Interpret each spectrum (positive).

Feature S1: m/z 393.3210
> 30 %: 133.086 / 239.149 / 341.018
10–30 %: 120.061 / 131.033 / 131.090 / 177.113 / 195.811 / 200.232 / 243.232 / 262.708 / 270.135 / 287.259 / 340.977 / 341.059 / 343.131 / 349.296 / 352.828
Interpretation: Tentative composition C21H45O6+. Some main peaks are unassigned, so the spectrum may be mixed. Eluted at 11.3 min.

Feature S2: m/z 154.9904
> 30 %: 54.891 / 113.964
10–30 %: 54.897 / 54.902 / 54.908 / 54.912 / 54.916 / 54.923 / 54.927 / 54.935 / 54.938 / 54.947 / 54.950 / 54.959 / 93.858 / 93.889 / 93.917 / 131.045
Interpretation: Likely inorganic or metal-containing ion. Eluted at 11.6 min.

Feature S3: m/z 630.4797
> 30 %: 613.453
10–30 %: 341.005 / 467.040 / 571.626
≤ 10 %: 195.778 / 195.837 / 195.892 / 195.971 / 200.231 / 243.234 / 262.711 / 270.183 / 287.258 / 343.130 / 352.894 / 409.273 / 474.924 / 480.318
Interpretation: Neutral losses: NH3 to 613.453. Tentative formulas, best first: C35H65N3NaO5+ 0.98. The first would be C35H65N3O5 as [M+Na]+. Eluted at 11.1 min.

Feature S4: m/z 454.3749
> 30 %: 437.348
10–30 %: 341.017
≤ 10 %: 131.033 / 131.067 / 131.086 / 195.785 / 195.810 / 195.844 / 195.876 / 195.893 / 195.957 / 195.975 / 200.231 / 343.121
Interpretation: Neutral losses: NH3 to 437.348. Eluted at 11.2 min.

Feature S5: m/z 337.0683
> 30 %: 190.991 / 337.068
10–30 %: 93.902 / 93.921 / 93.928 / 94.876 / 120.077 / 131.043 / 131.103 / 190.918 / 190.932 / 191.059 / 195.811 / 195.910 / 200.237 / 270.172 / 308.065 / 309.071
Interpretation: Tentative composition C17H14NaO6+. Eluted at 11.4 min.

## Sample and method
Source: Homo sapiens
Acquired on: LTQ Orbitrap
Material: urine
Treatment: bilberry (Vaccinium myrtillus) supplement
Time: 360 min
Method: positive ionization, DDA, LTQ Orbitrap
Project: FBMN Bilberry Blueberry Intervention Human Trial Urine
Keywords: Metabolomics, Clinical trial, Human Urine, High Resolution LC-MS
